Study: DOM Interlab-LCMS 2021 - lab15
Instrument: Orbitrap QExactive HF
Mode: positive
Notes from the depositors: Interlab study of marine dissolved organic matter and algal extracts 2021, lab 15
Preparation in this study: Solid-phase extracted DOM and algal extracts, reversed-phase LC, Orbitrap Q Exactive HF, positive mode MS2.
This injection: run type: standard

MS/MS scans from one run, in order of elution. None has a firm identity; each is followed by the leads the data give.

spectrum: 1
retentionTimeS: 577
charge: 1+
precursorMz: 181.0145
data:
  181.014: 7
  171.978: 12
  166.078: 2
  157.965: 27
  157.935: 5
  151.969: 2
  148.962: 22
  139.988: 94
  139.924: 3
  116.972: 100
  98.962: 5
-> Likely inorganic or metal-containing ion.

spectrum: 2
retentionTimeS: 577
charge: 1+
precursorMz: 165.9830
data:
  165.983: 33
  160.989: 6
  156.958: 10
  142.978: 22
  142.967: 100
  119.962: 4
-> Likely inorganic or metal-containing ion.

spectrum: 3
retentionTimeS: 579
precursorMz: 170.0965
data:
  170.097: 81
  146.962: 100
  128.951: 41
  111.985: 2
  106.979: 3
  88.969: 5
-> Tentative composition C12H12N+. Some main peaks are unassigned, so the spectrum may be mixed.

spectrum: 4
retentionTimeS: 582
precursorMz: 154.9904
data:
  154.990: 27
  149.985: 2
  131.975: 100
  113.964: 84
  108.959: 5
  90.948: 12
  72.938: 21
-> Likely inorganic or metal-containing ion.

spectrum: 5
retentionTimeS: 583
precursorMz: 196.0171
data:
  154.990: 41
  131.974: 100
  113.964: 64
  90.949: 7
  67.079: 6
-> Likely inorganic or metal-containing ion.

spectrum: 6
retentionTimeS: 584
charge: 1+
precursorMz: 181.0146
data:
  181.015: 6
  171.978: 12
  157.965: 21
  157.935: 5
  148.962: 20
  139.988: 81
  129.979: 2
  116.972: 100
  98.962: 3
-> Likely inorganic or metal-containing ion.

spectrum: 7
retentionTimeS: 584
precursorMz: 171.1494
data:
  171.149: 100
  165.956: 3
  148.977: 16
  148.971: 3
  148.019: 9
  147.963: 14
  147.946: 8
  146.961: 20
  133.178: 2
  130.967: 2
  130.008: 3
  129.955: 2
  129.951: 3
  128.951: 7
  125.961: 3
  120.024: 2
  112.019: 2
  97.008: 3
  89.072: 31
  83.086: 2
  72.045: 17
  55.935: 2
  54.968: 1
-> Tentatively 3-Cyclohexyl-1,1-dimethylurea, CN(C)C(=O)NC1CCCCC1 or a related isomer (C9H18N2O, [M+H]+).

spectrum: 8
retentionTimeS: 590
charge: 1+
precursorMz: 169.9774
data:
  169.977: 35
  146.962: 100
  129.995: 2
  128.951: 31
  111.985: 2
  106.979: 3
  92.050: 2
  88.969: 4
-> Likely inorganic or metal-containing ion.
